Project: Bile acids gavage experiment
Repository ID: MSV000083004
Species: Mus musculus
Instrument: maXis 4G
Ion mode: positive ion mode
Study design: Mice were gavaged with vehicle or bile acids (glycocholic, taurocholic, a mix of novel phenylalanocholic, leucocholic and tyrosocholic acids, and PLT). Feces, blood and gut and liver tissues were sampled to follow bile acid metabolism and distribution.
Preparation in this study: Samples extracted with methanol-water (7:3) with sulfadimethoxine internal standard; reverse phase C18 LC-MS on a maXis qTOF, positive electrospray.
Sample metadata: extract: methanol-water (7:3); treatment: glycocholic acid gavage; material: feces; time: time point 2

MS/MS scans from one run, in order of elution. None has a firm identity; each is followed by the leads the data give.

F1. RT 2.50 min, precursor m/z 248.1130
(202.0744, 100) (215.0797, 82)[C10H9N5O+•] (214.0736, 65)[C10H8N5O+ loss of CH6O] (216.0867, 34)[C10H10N5O+ loss of CH4O] (217.0955, 29)[C10H11N5O+•] (230.1039, 27)[C11H12N5O+ loss of H2O] (203.0780, 21) (248.1139, 16)[C11H14N5O2+ (precursor)] (189.0998, 12)[C9H11N5+•] (218.1033, 11)[C10H12N5O+ loss of CH2O] (94.0465, 7) (186.0809, 7) (188.0914, 7) (188.0701, 6) (187.0872, 6) (148.0538, 5) (108.0708, 5) (120.0829, 5)
Best ion formula, uncertain: C11H14N5O2+.
Chance of each structure for C11H13N5O2 [M+H]+: CC(CO)c1cn2c3nc[nH]c3c(=O)n(C)c2n1 (in silico): 0.15 | none of these: 0.85

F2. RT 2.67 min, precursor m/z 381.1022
(202.0475, 100)[C9H9NNaO3+] (295.1007, 25) (105.0389, 12) (203.0507, 12) (210.0457, 8) (136.0714, 7) (206.1184, 7)[C12H16NO2+] (196.0546, 7) (120.0844, 5) (296.1022, 5) (110.0724, 5) (104.0576, 4) (206.0992, 4) (200.0509, 4) (228.0523, 4) (129.1063, 4) (254.0329, 4) (228.0304, 4)
Composition C18H18N2NaO6+; not identified further. This scan alone may not settle the call.

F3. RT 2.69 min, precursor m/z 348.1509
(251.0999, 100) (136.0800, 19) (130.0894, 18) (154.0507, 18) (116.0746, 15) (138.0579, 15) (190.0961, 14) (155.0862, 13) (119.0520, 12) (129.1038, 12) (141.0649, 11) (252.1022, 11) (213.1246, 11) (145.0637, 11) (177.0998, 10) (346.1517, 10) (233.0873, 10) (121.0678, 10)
Fragments with one fitting formula: 155.0862 C12H11+.

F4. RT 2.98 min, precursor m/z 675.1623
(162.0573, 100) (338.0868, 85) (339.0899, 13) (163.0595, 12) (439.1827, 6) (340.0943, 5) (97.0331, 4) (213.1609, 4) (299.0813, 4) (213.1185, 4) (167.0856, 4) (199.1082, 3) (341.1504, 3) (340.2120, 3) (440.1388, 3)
Best ion formula, uncertain: C30H31N2O16+.

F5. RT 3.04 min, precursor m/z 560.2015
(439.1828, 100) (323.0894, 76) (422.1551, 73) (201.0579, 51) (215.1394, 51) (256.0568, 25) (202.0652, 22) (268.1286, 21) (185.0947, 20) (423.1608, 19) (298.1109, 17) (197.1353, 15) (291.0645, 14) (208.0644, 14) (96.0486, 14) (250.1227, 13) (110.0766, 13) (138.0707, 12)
Not annotated.

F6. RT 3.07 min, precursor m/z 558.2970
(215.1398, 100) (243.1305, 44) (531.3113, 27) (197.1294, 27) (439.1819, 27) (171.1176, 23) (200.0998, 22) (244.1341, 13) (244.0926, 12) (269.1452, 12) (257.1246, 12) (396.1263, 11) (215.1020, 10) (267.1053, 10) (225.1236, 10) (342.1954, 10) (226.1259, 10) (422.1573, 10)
Fragments with one fitting formula: 171.1176 C13H15+.

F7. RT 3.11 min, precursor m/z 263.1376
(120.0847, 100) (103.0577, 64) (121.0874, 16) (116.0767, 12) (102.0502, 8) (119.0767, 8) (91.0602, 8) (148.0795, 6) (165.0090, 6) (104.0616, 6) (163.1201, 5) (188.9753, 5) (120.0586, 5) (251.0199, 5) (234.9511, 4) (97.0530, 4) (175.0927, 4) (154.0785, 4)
Likely formula C14H18N2O3 ([M+H]+, ion C14H19N2O3+). Much of the strong signal is not assigned to this ion.

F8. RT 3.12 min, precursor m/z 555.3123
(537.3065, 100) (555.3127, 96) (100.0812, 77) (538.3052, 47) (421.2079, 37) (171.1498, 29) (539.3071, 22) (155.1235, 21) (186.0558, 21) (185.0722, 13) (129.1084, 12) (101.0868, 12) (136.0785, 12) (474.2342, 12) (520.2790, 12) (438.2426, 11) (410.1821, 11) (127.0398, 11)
Mass differences fit H2O to 537.3065, H2O + NH3 to 520.2790. Fragments with one fitting formula: 127.0398 C6H7O3+.

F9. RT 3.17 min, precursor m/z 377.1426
(243.0883, 100) (172.0875, 53)[C10H10N3+] (216.0773, 27)[C11H10N3O2+] (244.0925, 12) (162.0556, 11)[C9H8NO2+] (200.0798, 10)[C8H12N2O4+•] (266.0355, 9) (218.0995, 9) (146.0628, 9) (214.0488, 7) (198.0689, 7) (86.1020, 7) (120.0863, 6) (185.0925, 6)[C8H13N2O3+] (190.0971, 6)[C10H12N3O+] (130.0905, 5) (377.1373, 5) (130.0708, 5)
[M+H]+ of C17H20N4O6, probably Riboflavin, Cc1cc2nc3c(=O)[nH]c(=O)nc-3n(CC(O)C(O)C(O)CO)c2cc1C.
Chance of each structure for C17H20N4O6 [M+H]+: Riboflavin, Cc1cc2nc3c(=O)[nH]c(=O)nc-3n(CC(O)C(O)C(O)CO)c2cc1C: 0.87 | none of these: 0.13

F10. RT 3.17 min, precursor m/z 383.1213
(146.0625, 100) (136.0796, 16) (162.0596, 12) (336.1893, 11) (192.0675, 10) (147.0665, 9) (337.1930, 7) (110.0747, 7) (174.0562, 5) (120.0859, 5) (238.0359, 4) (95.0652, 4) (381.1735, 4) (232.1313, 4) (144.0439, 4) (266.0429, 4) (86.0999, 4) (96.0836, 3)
Best ion formula, uncertain: C20H19N2O6+. Another ion of the same compound would help confirm this. Much of the strong signal is not assigned to this ion.

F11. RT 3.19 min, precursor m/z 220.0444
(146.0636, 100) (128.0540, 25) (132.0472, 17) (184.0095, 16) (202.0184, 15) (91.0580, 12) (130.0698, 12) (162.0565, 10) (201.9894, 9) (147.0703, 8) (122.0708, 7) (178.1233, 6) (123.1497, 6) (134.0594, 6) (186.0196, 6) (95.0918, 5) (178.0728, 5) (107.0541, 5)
Candidate ion formulas, none certain: C8H14NO2S2+ (47% of fragment height).

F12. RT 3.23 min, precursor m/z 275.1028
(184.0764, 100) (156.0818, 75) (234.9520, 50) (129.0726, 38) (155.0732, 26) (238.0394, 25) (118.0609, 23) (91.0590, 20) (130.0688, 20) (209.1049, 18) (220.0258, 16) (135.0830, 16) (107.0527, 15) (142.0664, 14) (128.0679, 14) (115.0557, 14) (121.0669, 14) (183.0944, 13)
Fragments with one fitting formula: 156.0818 C11H10N+, 142.0664 C10H8N+.

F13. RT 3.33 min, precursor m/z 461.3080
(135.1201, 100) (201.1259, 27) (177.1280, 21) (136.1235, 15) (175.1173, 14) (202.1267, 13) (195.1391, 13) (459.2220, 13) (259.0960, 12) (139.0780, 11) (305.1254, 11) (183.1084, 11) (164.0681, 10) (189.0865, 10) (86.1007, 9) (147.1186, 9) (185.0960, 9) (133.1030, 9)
Best ion formula, uncertain: C24H45O8+. Another ion of the same compound would help confirm this. Much of the strong signal is not assigned to this ion.

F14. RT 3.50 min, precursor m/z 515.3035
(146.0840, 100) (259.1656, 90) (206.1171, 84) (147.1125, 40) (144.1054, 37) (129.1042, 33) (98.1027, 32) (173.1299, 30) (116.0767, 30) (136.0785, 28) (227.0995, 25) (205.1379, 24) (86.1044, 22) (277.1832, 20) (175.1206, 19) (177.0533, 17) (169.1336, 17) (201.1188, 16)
Fragments with one fitting formula: 147.1125 C6H15N2O2+.

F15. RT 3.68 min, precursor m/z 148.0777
(106.0694, 100)[C4H12NS+ loss of C2H2O] (130.0690, 36)[C6H12NS+ loss of H2O] (103.0586, 21)[C5H11S+ loss of CH3NO] (104.0528, 17)[C4H10NS+ loss of C2H4O] (93.0600, 13) (89.0471, 11) (94.0686, 8) (118.0663, 8) (131.0707, 7) (101.0400, 7) (105.0800, 7) (128.0497, 6) (129.0487, 6) (133.0555, 6) (103.0389, 5) (117.0632, 5) (132.0440, 5) (146.0712, 5)
Best ion formula, uncertain: C6H14NOS+. This spectrum alone may not be enough to confirm it.

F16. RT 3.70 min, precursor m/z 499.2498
(499.2491, 100)[C24H36N4NaO6+ (precursor)] (455.2282, 75) (358.1702, 61)[C23H22N2O2+•] (402.1964, 44) (136.0794, 34) (110.0753, 26) (144.0793, 23)[C8H11NNa+] (177.0566, 23)[C13H7N+•] (224.1076, 20)[C15H14NO+] (116.0771, 15) (452.2784, 15) (120.0822, 15)[C8H10N+] (180.1017, 14)[C10H14NO2+] (403.2081, 14) (86.1027, 14) (197.1269, 14)[C8H18N2NaO2+] (359.1742, 13) (456.2321, 13)
Likely formula C24H36N4O6 ([M+Na]+, ion C24H36N4NaO6+). Another ion of the same compound would help confirm this.

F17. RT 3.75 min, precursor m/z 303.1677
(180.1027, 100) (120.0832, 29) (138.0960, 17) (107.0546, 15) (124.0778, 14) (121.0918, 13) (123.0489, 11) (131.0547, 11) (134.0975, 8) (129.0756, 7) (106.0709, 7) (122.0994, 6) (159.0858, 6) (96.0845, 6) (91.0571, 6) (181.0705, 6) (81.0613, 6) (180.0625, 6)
Best ion formula, uncertain: C17H23N2O3+. This scan alone may not settle the call. Much of the strong signal is not assigned to this ion.

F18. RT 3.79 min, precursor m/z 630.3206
(340.1963, 100) (368.1940, 61) (515.2607, 39)[C28H36N4NaO4+] (341.2072, 21) (116.0709, 21)[C5H10NO2+] (227.1139, 17)[C9H15N4O3+] (136.0760, 17)[C8H10NO+] (187.1424, 15) (130.0901, 15) (147.1152, 15) (630.3221, 14)[C33H45N5NaO6+ (precursor)] (187.1044, 13) (235.1492, 13)[C18H19+] (296.2057, 13) (324.1527, 13)[C13H23N3NaO5+] (114.0712, 13) (300.1588, 13) (361.1072, 13)
Best ion formula, uncertain: C33H45N5NaO6+. This scan alone may not settle the call.

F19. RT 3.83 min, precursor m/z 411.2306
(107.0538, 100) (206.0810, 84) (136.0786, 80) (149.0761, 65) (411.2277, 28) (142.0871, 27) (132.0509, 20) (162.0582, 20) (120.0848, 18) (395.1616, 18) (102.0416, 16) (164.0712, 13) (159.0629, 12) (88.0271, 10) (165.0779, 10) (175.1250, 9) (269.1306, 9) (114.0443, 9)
Fragments with one fitting formula: 142.0871 C7H12NO2+.

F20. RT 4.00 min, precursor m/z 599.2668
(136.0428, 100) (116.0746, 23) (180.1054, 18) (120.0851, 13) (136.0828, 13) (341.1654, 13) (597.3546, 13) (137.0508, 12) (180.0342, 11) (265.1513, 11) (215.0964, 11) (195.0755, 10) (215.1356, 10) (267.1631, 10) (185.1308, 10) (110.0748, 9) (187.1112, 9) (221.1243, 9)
Best ion formula, uncertain: C28H40N4NaO9+. Another ion of the same compound would help confirm this. Much of the strong signal is not assigned to this ion.

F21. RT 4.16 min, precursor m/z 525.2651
(481.2394, 100)[C24H34N4NaO5+ loss of C2H4O] (398.2030, 46)[C20H29N3NaO4+] (384.1898, 36) (213.1265, 26) (301.1508, 22) (180.1034, 22)[C10H14NO2+] (525.2669, 19)[C26H38N4NaO6+ (precursor)] (138.0585, 18) (482.2475, 17)[C24H35N4NaO5+•] (338.1747, 16) (173.1281, 15)[C8H17N2O2+] (120.0809, 14)[C8H10N+] (136.0806, 12) (150.0596, 11) (147.1173, 11)[C11H15+] (283.1090, 10) (219.1157, 10) (398.1341, 10)[C18H21N3NaO6+]
Likely formula C26H38N4O6 ([M+Na]+, ion C26H38N4NaO6+). Another ion of the same compound would help confirm this.

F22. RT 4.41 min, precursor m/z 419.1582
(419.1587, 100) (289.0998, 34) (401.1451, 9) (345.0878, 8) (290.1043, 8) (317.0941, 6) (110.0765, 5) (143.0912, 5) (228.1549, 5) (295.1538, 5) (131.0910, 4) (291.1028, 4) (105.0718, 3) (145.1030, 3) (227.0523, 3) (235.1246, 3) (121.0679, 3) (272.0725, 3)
No confident match or formula.

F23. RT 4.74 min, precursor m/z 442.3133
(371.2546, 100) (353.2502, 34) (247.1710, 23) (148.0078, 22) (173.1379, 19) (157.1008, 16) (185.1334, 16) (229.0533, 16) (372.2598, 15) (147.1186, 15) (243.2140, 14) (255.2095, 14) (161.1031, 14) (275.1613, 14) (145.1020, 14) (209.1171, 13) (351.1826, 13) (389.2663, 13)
Likely formula C24H40O6 ([M+NH4]+, ion C24H44NO6+).

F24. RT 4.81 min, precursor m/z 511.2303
(413.2675, 100)[C24H38NaO4+ loss of H2O4S] (411.2527, 25) (184.0716, 19) (149.0984, 12) (279.2212, 11) (414.2800, 9) (217.1232, 9)[C14H17O2+] (431.2787, 9)[C24H40NaO5+ loss of SO3] (180.1040, 8) (373.2720, 8)[C22H38NaO3+] (136.0701, 8) (95.0900, 8) (148.0063, 8) (149.1326, 7)[C11H17+] (245.1891, 7) (125.0481, 7) (225.1591, 7) (355.2592, 7)[C22H36NaO2+]
Best ion formula, uncertain: C24H40NaO8S+.

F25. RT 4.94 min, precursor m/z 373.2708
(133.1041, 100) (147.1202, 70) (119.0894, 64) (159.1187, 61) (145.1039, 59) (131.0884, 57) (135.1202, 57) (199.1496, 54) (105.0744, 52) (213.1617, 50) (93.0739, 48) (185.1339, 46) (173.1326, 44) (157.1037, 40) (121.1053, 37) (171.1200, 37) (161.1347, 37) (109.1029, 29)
Composition C24H37O3+; not identified further. Much of the strong signal is not assigned to this ion.
